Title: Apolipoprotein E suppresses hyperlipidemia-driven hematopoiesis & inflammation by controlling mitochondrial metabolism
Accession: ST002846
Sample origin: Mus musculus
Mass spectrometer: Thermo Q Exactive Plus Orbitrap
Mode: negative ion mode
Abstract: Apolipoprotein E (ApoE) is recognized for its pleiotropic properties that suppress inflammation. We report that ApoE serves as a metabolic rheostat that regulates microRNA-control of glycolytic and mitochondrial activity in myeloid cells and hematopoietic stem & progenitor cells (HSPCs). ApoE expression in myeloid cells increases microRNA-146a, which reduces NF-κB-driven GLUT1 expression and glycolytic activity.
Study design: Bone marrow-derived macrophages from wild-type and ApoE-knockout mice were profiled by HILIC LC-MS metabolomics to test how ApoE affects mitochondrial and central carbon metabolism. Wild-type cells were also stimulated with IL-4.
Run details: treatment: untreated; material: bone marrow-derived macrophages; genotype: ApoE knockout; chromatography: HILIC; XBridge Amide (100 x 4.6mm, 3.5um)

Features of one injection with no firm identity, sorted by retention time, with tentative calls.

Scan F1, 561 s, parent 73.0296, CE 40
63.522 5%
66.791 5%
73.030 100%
Tentative composition C3H5O2-. Possibly formed in the source.

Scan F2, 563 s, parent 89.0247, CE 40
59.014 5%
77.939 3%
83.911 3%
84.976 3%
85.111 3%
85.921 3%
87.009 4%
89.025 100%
Ion formula C3H5O3-; adduct and structure open. A better scan would help confirm this.

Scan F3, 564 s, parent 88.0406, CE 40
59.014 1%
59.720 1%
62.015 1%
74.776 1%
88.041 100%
Ion formula C3H6NO2-; adduct and structure open. A better scan would help confirm this.

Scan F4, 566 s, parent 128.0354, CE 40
52.953 1%
59.014 7% C2H3O2- loss of C3H3NO
60.017 3%
78.889 1%
82.030 3% C4H4NO- loss of CH2O2
91.960 1%
128.036 100% precursor
Tentative composition C5H6NO3-. The spectrum may be mixed.

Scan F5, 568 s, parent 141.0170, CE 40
59.014 100% C2H3O2- loss of C2H3NaO2
Tentative composition C4H6NaO4-. This ion alone may not settle the call.

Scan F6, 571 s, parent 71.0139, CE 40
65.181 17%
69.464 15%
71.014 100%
Tentative composition C3H3O2-. This ion alone may not settle the call.

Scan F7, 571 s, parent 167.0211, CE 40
59.915 5%
62.018 5%
85.005 10% C2HN2O2- loss of C3H2N2O
85.030 33%
96.020 11% C3H2N3O- loss of C2HNO2
124.015 99% C4H2N3O2- loss of HNCO
167.022 100% precursor
Tentatively Uric acid, O=c1[nH]c(=O)c2[nH]c(O)nc2[nH]1 (C5H4N4O3, [M-H]-).
Ranked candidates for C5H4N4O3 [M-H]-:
51% Uric acid, O=c1[nH]c(=O)c2[nH]c(O)nc2[nH]1
17% 7-oxido-3,7-dihydropurin-7-ium-2,6-dione, O=c1[nH]c2c(c(=O)[nH]1)[NH+]([O-])C=N2
7% 7-hydroxy-3,9-dihydropurine-2,8-dione, O=c1ncc2c([nH]1)[nH]c(=O)n2O
4% 4-hydroxy-3H-purine-2,6-dione, O=C1NC(=O)C2=NC=NC2(O)N1
4% 2,4-dihydro-1H-pyrazolo[4,3-d]pyrimidine-3,5,7-trione, O=c1[nH]c(=O)c2[nH][nH]c(=O)c2[nH]1
17% something else

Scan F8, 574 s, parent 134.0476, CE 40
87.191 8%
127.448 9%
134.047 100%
Tentative composition C5H4N5-. A better scan would help confirm this.

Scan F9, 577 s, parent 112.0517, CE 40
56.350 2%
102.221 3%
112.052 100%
Tentative composition C4H6N3O-. A better scan would help confirm this.

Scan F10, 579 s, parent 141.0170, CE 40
59.014 100% C2H3O2- loss of C2H3NaO2
Tentative composition C4H6NaO4-. This ion alone may not settle the call.

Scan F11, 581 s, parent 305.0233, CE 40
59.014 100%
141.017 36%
Reads as salt cluster ion (C8H12O8Na3-).

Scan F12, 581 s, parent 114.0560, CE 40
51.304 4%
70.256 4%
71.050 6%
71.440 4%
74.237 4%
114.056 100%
Ion formula C5H8NO2-; adduct and structure open. A better scan would help confirm this.

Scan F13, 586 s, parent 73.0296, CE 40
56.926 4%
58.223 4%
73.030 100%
Tentative composition C3H5O2-. A better scan would help confirm this.

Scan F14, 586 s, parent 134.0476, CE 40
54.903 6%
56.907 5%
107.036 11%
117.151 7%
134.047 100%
Tentative composition C5H4N5-.

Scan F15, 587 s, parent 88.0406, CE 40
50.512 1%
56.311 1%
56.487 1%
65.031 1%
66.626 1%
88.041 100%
Tentative composition C3H6NO2-. Possibly formed in the source.

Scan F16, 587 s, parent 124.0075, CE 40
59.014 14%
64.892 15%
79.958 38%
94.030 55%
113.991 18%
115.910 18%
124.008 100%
Ion formula C2H6NO3S-; adduct and structure open. The spectrum may be mixed.

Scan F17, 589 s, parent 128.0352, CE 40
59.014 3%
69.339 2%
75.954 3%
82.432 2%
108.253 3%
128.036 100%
Ion formula C5H6NO3-; adduct and structure open. A better scan would help confirm this. The spectrum may be mixed.

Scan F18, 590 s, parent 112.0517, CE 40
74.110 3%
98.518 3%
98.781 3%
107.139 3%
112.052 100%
Ion formula C4H6N3O-; adduct and structure open. A better scan would help confirm this.

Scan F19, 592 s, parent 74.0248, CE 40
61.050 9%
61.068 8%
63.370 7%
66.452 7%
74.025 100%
Ion formula C2H4NO2-; adduct and structure open. Possibly formed in the source.
